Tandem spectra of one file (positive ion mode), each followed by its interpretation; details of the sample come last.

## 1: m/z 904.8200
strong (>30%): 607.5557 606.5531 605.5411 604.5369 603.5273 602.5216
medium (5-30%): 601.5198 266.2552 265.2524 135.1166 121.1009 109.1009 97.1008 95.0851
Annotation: Ion formula probably C57H108NO6+. What was isolated is the M+2 isotope of that ion. Elutes at 1681 s.

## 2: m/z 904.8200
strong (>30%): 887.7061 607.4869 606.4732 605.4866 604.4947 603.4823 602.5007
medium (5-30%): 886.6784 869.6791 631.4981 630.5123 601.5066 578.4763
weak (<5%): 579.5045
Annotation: Ion formula probably C57H108NO6+. What was isolated is the M+2 isotope of that ion. Elutes at 1681 s.

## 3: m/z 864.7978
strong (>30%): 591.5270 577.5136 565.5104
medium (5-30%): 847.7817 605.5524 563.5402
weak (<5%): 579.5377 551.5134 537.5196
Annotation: Ion formula C54H106NO6+; adduct and structure open. Elutes at 1683 s.

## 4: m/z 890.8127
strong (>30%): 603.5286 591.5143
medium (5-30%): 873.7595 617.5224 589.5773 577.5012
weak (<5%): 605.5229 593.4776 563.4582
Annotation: Ion formula C56H108NO6+; adduct and structure open. A better scan would help confirm this. Some main peaks are unassigned, so the spectrum may be mixed. Elutes at 1683 s.

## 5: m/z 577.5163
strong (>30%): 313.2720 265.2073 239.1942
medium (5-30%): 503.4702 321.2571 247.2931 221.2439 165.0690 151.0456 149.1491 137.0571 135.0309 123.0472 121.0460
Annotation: Ion formula probably C37H69O4+. Some main peaks are unassigned, so the spectrum may be mixed. Elutes at 1684 s.

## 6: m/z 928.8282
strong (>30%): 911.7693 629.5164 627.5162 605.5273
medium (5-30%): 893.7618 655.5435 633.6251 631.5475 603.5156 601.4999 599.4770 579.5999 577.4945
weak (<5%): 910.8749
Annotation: Ion formula probably C59H110NO6+. A better scan would help confirm this. Some main peaks are unassigned, so the spectrum may be mixed. Elutes at 1685 s.

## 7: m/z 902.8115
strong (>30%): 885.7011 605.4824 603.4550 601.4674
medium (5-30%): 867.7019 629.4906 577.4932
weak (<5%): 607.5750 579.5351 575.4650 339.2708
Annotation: Ion formula probably C57H108NO6+. Some main peaks are unassigned, so the spectrum may be mixed. Elutes at 1687 s.

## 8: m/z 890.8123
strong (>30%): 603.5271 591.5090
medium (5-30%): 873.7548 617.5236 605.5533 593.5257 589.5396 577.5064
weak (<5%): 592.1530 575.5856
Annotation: Ion formula probably C56H108NO6+. A better scan would help confirm this. Some main peaks are unassigned, so the spectrum may be mixed. Elutes at 1691 s.

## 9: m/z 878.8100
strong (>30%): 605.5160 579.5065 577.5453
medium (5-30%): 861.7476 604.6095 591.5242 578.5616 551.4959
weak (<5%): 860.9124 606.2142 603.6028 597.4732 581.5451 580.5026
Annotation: Ion formula probably C55H108NO6+. Some main peaks are unassigned, so the spectrum may be mixed. Elutes at 1694 s.

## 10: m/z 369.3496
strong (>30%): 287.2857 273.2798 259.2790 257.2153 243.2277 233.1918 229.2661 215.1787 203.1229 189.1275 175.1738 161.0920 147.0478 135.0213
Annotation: Ion formula C27H45+; adduct and structure open. A better scan would help confirm this. Some main peaks are unassigned, so the spectrum may be mixed. Elutes at 1696 s.

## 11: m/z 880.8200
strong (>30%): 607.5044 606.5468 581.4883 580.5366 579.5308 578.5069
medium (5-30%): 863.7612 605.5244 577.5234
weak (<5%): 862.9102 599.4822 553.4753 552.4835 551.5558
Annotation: Ion formula C55H108NO6+; adduct and structure open. What was isolated is the M+2 isotope of that ion. Elutes at 1698 s.

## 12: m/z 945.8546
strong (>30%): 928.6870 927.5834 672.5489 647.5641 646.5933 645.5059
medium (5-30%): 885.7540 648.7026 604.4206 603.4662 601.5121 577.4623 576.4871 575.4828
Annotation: Ion formula probably C59H113N2O6+. Another ion of the same compound would help confirm this. Elutes at 1699 s.

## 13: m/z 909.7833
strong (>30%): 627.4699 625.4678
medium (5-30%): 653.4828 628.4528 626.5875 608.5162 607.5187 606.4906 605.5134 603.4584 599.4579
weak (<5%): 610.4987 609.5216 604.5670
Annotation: Ion formula C57H106NaO6+; adduct and structure open. Another ion of the same compound would help confirm this. Some main peaks are unassigned, so the spectrum may be mixed. Elutes at 1699 s.

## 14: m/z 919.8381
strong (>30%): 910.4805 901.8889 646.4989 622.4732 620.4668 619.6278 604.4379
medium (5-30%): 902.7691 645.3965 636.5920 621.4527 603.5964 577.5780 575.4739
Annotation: Ion formula probably C57H111N2O6+. Another ion of the same compound would help confirm this. Some main peaks are unassigned, so the spectrum may be mixed. Elutes at 1700 s.

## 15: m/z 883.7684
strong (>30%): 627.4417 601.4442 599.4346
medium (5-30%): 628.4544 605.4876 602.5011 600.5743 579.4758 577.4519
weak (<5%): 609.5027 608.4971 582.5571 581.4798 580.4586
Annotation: Ion formula C55H104NaO6+; adduct and structure open. A better scan would help confirm this. Elutes at 1701 s.

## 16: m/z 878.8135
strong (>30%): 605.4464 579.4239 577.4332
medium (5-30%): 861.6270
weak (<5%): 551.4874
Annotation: Ion formula probably C55H108NO6+. A better scan would help confirm this. Some main peaks are unassigned, so the spectrum may be mixed. Elutes at 1702 s.

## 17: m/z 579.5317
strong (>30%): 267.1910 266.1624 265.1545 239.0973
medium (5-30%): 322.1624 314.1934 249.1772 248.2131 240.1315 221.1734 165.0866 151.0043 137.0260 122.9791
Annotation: Ion formula C37H71O4+; adduct and structure open. A better scan would help confirm this. Elutes at 1703 s.

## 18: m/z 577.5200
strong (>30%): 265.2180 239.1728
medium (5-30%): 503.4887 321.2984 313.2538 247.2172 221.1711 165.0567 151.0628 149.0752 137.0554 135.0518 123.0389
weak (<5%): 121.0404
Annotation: Ion formula probably C37H69O4+. A better scan would help confirm this. Elutes at 1703 s.

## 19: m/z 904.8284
strong (>30%): 605.5031 [C37H67NO5+•] 603.5451
medium (5-30%): 887.7351 631.5281 607.5137 [C37H69NO5+•]
weak (<5%): 577.4879 575.4697
Annotation: Ion formula probably C57H110NO6+. (p = 0.70). Elutes at 1705 s.

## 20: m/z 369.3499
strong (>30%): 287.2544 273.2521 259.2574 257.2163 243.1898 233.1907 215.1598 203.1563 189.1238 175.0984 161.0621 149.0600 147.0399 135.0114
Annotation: Ion formula C27H45+; adduct and structure open. A better scan would help confirm this. Some main peaks are unassigned, so the spectrum may be mixed. Elutes at 1705 s.

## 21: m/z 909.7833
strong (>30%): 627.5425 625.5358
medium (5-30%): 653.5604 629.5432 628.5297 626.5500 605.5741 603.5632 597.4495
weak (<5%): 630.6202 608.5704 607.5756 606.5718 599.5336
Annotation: Ion formula C57H106NaO6+; adduct and structure open. A better scan would help confirm this. Elutes at 1708 s.

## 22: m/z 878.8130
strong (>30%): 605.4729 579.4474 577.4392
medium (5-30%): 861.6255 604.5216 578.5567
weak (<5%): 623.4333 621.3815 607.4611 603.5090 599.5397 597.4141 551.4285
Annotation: Ion formula probably C55H108NO6+. Some main peaks are unassigned, so the spectrum may be mixed. Elutes at 1712 s.

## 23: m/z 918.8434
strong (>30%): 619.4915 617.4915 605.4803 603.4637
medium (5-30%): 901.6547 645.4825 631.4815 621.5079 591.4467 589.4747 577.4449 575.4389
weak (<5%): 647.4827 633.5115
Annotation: Ion formula probably C58H112NO6+. Some main peaks are unassigned, so the spectrum may be mixed. Elutes at 1713 s.

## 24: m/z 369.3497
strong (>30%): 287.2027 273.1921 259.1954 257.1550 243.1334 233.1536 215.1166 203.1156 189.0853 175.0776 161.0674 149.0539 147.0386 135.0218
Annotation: Ion formula C27H45+; adduct and structure open. A better scan would help confirm this. Some main peaks are unassigned, so the spectrum may be mixed. Elutes at 1715 s.

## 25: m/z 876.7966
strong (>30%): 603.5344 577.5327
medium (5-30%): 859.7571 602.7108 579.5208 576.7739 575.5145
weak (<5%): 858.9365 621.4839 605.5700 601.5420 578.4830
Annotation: Ion formula C55H106NO6+; adduct and structure open. Elutes at 1715 s.

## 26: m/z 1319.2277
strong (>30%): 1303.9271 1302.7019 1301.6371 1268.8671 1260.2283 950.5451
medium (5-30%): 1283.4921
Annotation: Ion formula probably C90H160NO4+. Another ion of the same compound would help confirm this. Some main peaks are unassigned, so the spectrum may be mixed. Elutes at 1720 s.

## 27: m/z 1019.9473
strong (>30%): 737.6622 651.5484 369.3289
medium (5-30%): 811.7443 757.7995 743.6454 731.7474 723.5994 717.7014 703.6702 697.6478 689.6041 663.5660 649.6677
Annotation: Ion formula probably C72H123O2+. A better scan would help confirm this. Elutes at 1722 s.

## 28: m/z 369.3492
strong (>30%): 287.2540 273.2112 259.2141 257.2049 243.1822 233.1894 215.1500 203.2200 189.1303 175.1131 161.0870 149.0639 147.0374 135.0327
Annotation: Ion formula C27H45+; adduct and structure open. A better scan would help confirm this. Some main peaks are unassigned, so the spectrum may be mixed. Elutes at 1724 s.

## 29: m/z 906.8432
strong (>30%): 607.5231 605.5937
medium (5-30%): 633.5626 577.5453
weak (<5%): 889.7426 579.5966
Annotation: Ion formula probably C57H112NO6+. A better scan would help confirm this. Elutes at 1725 s.

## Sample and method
Organism or sample type: Homo sapiens
Mass spectrometer: LTQ Velos ETD
Study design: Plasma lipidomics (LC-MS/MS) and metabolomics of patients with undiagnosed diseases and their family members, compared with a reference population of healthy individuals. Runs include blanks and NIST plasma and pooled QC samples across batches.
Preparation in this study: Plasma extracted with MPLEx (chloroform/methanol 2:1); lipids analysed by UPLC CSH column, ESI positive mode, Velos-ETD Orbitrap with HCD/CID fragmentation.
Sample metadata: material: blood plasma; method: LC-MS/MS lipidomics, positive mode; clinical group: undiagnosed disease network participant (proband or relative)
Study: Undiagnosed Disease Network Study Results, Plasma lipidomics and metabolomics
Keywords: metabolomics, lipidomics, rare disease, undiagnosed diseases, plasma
